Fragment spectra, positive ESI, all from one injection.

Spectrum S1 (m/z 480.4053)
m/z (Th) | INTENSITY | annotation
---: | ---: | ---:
137.0582 | 0.049 | 
139.0388 | 0.181 | C7H7O3+
151.0740 | 0.086 | 
156.0658 | 0.689 | C7H10NO3+
156.0850 | 0.131 | 
167.0727 | 0.073 | 
181.1226 | 0.057 | C11H17O2+
263.1993 | 0.136 | 
286.3053 | 0.059 | 
385.3440 | 0.083 | 
403.3591 | 1.000 | C27H47O2+ (C2H7NO2 lost)
417.3958 | 0.115 | 
420.3589 | 0.288 | C27H48O3+•
445.3627 | 0.307 | 
462.3582 | 0.287 | 
463.3793 | 0.181 | C29H51O4+ (NH3 lost)
480.3987 | 0.466 | 
Assignment: Tentative composition C29H54NO4+. (p = 0.56). It comes off at 4.0 min.

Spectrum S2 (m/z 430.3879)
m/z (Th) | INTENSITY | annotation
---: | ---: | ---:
57.0732 | 0.032 | 
174.1405 | 0.028 | C13H18+•
174.1498 | 0.064 | C9H20NO2+
177.0932 | 0.037 | 
297.2791 | 0.192 | C19H37O2+
395.3638 | 0.014 | 
395.3849 | 0.028 | 
412.3729 | 0.085 | 
413.3651 | 0.028 | C25H49O4+ (NH3 lost)
430.3875 | 1.000 | C25H52NO4+ (precursor)
Assignment: Tentative composition C25H52NO4+. (p = 0.83). It comes off at 4.0 min.

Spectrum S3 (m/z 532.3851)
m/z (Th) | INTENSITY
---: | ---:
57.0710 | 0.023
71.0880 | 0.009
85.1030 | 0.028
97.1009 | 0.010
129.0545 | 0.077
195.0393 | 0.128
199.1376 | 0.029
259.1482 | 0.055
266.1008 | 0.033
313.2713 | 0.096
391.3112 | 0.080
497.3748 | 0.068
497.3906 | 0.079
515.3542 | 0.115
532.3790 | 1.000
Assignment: Fragments with one fitting formula: 97.1009 C7H13+, 57.0710 C4H9+. It comes off at 4.1 min.

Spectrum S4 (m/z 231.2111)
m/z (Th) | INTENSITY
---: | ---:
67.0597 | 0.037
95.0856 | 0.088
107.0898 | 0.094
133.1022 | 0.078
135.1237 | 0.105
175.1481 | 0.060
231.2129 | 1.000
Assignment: Tentative composition C17H27+. It comes off at 4.2 min.

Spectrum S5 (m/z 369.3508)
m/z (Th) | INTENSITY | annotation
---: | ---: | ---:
57.0758 | 0.011 | 
67.0564 | 0.022 | 
83.0877 | 0.021 | 
93.0699 | 0.022 | C7H9+
105.0721 | 0.039 | 
109.1023 | 0.039 | C8H13+
121.1006 | 0.025 | C9H13+
123.1164 | 0.050 | C9H15+
133.1035 | 0.048 | 
147.1163 | 0.120 | C11H15+
149.1339 | 0.028 | C11H17+
161.1333 | 0.057 | C12H17+
215.1770 | 0.033 | 
219.1922 | 0.022 | 
229.1925 | 0.023 | 
257.2229 | 0.091 | 
287.2793 | 0.013 | 
369.3511 | 1.000 | C27H45+ (precursor)
Assignment: Tentative composition C27H45+. (p = 0.87). It comes off at 4.1 min.

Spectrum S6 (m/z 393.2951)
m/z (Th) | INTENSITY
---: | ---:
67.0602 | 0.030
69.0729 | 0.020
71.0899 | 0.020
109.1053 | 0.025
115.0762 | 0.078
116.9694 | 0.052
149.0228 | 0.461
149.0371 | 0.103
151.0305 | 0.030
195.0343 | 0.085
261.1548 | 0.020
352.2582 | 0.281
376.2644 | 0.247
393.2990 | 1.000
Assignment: Ion formula C22H42NaO4+; adduct and structure open. Another ion of the same compound would help confirm this. It comes off at 4.2 min.

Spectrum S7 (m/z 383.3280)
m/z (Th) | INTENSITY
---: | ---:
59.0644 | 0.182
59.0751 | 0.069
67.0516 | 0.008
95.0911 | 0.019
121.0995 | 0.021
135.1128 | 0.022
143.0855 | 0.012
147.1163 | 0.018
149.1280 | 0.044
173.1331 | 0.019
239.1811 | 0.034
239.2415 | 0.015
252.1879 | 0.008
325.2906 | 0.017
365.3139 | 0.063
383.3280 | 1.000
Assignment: Fragments with one fitting formula: 173.1331 C13H17+, 149.1280 C6H17N2O2+, 143.0855 C11H11+, 135.1128 C5H15N2O2+. It comes off at 4.0 min.

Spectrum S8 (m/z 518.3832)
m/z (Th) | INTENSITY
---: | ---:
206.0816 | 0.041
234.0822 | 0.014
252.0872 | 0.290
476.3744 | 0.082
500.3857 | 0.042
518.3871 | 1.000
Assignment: Mass differences fit C2H2O to 476.3744. Ranked ion formulas (unconfirmed): C31H52NO5+, score 0.46. It comes off at 4.0 min.

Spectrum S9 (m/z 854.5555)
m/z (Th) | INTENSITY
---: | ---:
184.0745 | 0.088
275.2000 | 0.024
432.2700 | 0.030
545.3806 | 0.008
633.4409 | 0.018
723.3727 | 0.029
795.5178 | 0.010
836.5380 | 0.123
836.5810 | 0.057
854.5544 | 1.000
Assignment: Tentative composition C46H81NO11P+. It comes off at 4.0 min.

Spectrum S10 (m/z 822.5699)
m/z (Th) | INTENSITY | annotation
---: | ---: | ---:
184.0741 | 0.111 | C5H15NO4P+
185.0766 | 0.010 | 
277.2162 | 0.021 | C18H29O2+
613.4899 | 0.036 | 
631.4992 | 0.021 | 
681.5044 | 0.014 | 
704.4207 | 0.019 | 
804.5223 | 0.031 | 
804.5524 | 0.156 | C46H79NO8P+ (H2O lost)
804.5958 | 0.039 | 
804.6429 | 0.016 | 
822.5599 | 1.000 | C46H81NO9P+ (precursor)
Assignment: C46H81NO9P+; most likely C46H80NO9P as [M+H]+. No structure assigned. Likely class: Glycerophospholipids. (p = 0.88). It comes off at 4.0 min.

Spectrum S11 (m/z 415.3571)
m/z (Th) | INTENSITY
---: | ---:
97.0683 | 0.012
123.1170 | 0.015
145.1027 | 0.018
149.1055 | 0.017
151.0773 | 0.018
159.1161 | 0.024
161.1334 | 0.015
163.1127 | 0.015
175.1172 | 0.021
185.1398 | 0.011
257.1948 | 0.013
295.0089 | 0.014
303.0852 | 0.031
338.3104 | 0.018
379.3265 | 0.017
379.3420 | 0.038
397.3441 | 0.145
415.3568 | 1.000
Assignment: Tentative composition C28H47O2+. It comes off at 4.0 min.

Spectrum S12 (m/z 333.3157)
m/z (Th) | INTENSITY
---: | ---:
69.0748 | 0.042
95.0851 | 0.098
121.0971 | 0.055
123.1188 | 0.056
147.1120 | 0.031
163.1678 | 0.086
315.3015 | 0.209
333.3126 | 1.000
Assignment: Fragments with one fitting formula: 121.0971 C4H13N2O2+, 95.0851 C7H11+. It comes off at 4.0 min.

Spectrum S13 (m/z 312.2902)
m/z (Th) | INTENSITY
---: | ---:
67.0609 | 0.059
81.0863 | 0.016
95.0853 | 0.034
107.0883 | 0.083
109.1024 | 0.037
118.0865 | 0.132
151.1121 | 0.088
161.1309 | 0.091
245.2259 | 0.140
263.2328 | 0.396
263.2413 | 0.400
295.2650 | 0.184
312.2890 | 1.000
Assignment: Tentative composition C19H38NO2+. It comes off at 4.1 min.

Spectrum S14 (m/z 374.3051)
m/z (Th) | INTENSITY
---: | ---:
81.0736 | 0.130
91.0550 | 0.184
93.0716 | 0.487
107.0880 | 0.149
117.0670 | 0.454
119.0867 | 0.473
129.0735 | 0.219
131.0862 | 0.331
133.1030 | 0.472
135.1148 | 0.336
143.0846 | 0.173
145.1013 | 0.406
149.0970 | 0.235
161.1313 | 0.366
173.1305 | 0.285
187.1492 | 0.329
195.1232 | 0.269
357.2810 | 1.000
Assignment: Mass differences fit NH3 to 357.2810. Fragments with one fitting formula: 149.0970 C10H13O+, 145.1013 C11H13+, 131.0862 C10H11+, 119.0867 C9H11+, 91.0550 C7H7+. Possible markers: 91.0550 (benzyl or tropylium). It comes off at 4.2 min.

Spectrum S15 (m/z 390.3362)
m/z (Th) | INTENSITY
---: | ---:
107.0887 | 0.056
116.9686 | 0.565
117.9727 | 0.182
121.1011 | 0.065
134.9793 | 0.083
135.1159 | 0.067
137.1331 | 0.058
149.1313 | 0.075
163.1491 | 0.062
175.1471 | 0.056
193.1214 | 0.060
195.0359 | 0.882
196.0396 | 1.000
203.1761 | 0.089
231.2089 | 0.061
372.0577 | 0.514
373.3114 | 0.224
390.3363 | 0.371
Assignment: Tentative composition C25H44NO2+. Much of the strong signal is not assigned to this ion. It comes off at 4.0 min.

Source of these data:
Organism or sample type: Rattus norvegicus
Method: QTOF positive mode
Material: mammary gland fat pad
Dataset: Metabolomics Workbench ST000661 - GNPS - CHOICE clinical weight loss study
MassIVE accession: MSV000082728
